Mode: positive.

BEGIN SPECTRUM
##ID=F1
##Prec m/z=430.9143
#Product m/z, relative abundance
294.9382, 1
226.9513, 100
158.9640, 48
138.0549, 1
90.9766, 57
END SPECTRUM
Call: Likely inorganic or metal-containing ion. Confidence 0.80. It comes off at 19.1 min.

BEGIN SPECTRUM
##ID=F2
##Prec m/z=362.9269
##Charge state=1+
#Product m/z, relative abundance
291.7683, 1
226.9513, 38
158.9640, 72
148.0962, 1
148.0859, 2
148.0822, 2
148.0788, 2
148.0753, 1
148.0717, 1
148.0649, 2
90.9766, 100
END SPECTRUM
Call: Likely inorganic or metal-containing ion. Confidence 0.80. It comes off at 19.1 min.

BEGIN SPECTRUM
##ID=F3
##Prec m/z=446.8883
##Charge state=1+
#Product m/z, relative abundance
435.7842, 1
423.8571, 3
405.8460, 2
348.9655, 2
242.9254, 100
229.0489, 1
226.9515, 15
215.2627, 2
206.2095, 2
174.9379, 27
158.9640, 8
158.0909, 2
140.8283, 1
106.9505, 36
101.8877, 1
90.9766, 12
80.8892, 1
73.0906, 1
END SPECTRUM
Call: Likely inorganic or metal-containing ion. Confidence 0.80. It comes off at 19.1 min.

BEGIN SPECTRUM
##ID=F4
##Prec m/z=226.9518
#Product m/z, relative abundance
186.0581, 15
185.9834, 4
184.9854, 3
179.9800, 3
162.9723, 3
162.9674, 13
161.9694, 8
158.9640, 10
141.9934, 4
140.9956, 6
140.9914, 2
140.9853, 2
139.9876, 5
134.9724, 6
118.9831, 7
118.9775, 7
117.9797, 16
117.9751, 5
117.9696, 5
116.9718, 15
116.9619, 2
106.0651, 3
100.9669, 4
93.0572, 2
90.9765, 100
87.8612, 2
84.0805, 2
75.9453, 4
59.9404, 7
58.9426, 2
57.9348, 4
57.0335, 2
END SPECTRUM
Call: Likely inorganic or metal-containing ion. Confidence 0.80. It comes off at 19.1 min.

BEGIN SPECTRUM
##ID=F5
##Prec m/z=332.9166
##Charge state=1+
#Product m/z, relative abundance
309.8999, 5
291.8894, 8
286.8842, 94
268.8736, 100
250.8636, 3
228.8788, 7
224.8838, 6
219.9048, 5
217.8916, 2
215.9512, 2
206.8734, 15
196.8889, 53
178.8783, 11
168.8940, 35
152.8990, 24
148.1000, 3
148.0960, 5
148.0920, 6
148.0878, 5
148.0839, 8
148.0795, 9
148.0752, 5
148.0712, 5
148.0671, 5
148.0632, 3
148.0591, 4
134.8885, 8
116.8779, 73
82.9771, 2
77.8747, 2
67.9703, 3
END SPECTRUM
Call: Likely inorganic or metal-containing ion. Confidence 0.80. It comes off at 19.2 min.

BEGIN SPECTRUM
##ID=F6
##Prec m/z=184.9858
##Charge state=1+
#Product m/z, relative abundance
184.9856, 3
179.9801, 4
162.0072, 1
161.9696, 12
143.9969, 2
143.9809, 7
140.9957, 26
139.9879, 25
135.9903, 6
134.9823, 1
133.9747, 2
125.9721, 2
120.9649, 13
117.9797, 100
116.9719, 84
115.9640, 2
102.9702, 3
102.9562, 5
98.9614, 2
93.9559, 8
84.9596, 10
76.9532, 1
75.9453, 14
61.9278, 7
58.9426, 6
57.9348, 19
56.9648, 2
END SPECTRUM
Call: Likely inorganic or metal-containing ion. Confidence 0.80. It comes off at 19.2 min.

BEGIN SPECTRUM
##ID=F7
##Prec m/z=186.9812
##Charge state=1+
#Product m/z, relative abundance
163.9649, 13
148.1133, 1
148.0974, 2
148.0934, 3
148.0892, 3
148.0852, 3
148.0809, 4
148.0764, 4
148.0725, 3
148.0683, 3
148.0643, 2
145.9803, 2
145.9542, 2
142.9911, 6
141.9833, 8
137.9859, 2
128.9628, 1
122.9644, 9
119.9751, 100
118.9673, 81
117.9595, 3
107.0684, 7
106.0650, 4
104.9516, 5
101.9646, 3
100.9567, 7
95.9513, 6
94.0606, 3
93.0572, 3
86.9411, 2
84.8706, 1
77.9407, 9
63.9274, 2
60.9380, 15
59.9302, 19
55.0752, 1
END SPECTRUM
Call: Likely inorganic or metal-containing ion. Confidence 0.80. It comes off at 19.2 min.

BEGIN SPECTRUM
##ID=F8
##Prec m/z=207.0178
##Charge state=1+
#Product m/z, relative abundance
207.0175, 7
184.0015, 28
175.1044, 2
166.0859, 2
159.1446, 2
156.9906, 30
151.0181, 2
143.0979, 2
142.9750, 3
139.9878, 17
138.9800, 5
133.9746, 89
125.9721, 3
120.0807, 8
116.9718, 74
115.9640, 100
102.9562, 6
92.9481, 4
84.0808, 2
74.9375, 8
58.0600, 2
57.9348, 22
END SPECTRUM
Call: Likely inorganic or metal-containing ion. Confidence 0.80. It comes off at 19.2 min.

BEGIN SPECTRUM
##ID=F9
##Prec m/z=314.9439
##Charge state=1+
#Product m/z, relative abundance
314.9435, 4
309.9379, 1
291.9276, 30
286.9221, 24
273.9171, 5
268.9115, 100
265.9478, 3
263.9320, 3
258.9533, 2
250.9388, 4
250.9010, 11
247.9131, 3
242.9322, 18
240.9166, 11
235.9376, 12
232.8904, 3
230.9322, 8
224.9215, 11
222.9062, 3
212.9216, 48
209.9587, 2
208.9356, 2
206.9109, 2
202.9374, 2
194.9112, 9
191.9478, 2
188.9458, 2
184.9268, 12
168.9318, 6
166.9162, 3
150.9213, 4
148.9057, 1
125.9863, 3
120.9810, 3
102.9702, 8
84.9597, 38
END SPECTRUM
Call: Likely inorganic or metal-containing ion. Confidence 0.80. It comes off at 19.2 min.

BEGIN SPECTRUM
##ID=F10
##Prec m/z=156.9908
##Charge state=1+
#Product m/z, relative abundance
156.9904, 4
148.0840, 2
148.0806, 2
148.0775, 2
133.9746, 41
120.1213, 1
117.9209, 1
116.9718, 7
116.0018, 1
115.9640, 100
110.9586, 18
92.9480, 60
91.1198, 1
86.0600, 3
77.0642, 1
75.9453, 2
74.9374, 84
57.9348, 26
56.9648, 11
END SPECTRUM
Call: Likely inorganic or metal-containing ion. Confidence 0.80. It comes off at 19.2 min.

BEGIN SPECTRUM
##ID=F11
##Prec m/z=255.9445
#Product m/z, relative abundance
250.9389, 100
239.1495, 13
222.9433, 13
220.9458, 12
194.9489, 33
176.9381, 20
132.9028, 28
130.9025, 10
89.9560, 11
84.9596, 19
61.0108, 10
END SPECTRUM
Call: Likely inorganic or metal-containing ion. Confidence 0.80. It comes off at 19.3 min.

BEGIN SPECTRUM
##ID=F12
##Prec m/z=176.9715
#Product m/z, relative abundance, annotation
176.9713, 100, precursor
165.1352, 1, 
161.0914, 2, 
158.9607, 89, CH5O5P2+ (loss of H2O)
153.9368, 2, 
140.9497, 2, 
140.0107, 1, 
129.9092, 1, 
116.9947, 3, 
116.9717, 1, 
98.9841, 50, 
97.0048, 8, CH6O3P+ (loss of HPO3)
95.9971, 3, 
78.9943, 4, 
76.9221, 2, 
66.9944, 2, 
64.9786, 7, 
53.0742, 2, 
50.9995, 7, 
END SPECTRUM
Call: [M+H]+ of CH6O6P2; a weak lead is Medronic acid, O=P(O)(O)CP(=O)(O)O or something close to it. Class: Organic phosphonic acids and derivatives. Confidence 0.53. It comes off at 19.3 min.
Possible structures for CH6O6P2 [M+H]+ (probability): Medronic acid, O=P(O)(O)CP(=O)(O)O 48% | not listed 52%

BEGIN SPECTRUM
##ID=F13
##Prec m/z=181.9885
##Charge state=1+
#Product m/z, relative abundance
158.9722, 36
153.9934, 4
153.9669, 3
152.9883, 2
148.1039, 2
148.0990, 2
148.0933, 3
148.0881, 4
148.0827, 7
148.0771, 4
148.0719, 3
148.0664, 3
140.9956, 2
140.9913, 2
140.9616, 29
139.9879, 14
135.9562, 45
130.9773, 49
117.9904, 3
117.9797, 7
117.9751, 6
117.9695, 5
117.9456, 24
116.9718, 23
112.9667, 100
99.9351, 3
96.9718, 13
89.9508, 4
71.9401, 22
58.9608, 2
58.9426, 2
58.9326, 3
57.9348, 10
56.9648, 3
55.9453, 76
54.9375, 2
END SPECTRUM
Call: Likely inorganic or metal-containing ion. Confidence 0.80. It comes off at 19.3 min.

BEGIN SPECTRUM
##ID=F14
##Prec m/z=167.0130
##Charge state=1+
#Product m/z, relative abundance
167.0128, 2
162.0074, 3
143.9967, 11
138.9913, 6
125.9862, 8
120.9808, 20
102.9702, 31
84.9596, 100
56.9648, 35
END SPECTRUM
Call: Likely inorganic or metal-containing ion. Confidence 0.80. It comes off at 19.3 min.

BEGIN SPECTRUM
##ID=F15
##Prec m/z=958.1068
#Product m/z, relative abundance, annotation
958.1061, 23, precursor
940.0975, 19, 
789.0454, 17, 
770.9540, 6, 
732.0483, 11, 
652.0806, 35, 
613.0572, 14, 
466.1852, 7, 
386.9996, 7, 
331.2639, 7, 
289.0224, 10, 
288.9079, 7, 
259.7789, 6, 
227.0659, 14, 
198.0236, 6, 
153.0406, 9, C5H5N4O2+
152.0567, 100, C5H6N5O+
148.1010, 8, 
148.0956, 14, 
148.0905, 14, 
148.0852, 22, 
148.0794, 27, 
148.0739, 19, 
148.0687, 13, 
148.0631, 8, 
148.0582, 7, 
133.8252, 5, 
127.0384, 5, C6H7O3+
117.0600, 4, 
113.0344, 4, 
97.0284, 5, C5H5O2+
END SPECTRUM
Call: Likely formula C28H35N9O23P3 ([M]+, ion C28H35N9O23P3+). Confidence 0.71. It comes off at 19.4 min.

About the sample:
Organism: Escherichia coli
MS platform: Orbitrap Fusion Lumos
Preparation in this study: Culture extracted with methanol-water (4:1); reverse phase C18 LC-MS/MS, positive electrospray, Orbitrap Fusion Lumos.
Material: bacterial culture
Treatment: untreated
Genotype: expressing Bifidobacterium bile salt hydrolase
Strain: BL21(DE3)
Extract: methanol-water (4:1)
Bile acid set: conjugated (TG)
Method: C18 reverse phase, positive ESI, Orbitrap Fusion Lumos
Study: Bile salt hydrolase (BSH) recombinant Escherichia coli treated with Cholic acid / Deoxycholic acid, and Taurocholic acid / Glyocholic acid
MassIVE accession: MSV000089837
